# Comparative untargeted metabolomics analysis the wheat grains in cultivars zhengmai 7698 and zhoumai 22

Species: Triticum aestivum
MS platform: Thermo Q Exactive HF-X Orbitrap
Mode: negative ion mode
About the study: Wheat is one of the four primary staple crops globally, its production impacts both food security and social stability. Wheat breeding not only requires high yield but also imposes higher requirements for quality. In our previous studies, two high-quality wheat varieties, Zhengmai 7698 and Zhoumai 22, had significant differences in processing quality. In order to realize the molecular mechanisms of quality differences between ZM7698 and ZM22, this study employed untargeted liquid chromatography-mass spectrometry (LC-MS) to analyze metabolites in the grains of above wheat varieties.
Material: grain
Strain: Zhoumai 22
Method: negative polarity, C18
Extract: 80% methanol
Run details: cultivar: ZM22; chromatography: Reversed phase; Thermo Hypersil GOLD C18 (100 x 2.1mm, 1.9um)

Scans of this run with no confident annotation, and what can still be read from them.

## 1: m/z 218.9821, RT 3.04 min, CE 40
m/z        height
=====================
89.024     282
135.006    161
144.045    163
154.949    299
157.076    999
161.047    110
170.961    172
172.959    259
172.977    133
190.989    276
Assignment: Not annotated. The spectrum may be mixed.

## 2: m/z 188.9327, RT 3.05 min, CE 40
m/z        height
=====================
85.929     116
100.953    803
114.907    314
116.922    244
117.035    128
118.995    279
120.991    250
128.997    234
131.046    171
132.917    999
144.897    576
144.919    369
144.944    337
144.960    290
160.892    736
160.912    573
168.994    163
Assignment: Likely inorganic or metal-containing ion. Estimated probability 0.80. The spectrum may be mixed.

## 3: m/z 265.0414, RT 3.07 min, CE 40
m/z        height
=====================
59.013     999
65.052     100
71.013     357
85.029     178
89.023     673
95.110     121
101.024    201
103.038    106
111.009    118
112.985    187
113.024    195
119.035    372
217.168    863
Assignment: No annotation. The spectrum may be mixed.

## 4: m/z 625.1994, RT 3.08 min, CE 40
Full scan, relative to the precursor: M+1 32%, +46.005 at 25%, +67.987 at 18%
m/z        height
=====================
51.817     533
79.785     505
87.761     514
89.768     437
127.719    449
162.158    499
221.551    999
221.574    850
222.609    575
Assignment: Tentative composition C25H37O18-. A better scan would help confirm this. Much of the strong signal is not assigned to this ion.

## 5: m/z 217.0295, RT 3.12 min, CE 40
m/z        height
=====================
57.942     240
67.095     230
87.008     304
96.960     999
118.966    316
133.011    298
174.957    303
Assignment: Likely inorganic or metal-containing ion. Estimated probability 0.65. The spectrum may be mixed.

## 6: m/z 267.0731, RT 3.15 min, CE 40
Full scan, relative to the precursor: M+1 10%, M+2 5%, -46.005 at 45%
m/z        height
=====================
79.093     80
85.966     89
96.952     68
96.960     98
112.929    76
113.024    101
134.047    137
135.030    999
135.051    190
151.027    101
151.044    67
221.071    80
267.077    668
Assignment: Precursor loses C5H8O4 to 135.030. Candidate ion formulas, none certain: C10H11N4O5- 0.72; C10H19O4S2- 0.18.

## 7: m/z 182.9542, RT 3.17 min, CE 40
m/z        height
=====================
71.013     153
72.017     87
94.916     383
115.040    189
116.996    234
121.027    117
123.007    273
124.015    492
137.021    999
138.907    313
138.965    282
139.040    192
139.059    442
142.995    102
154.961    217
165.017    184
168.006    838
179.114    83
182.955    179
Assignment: Unassigned. The spectrum may be mixed.

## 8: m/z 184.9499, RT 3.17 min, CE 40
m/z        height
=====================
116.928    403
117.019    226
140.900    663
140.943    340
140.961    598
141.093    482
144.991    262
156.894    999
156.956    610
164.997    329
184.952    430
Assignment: Likely inorganic or metal-containing ion. Estimated probability 0.80. The spectrum may be mixed.
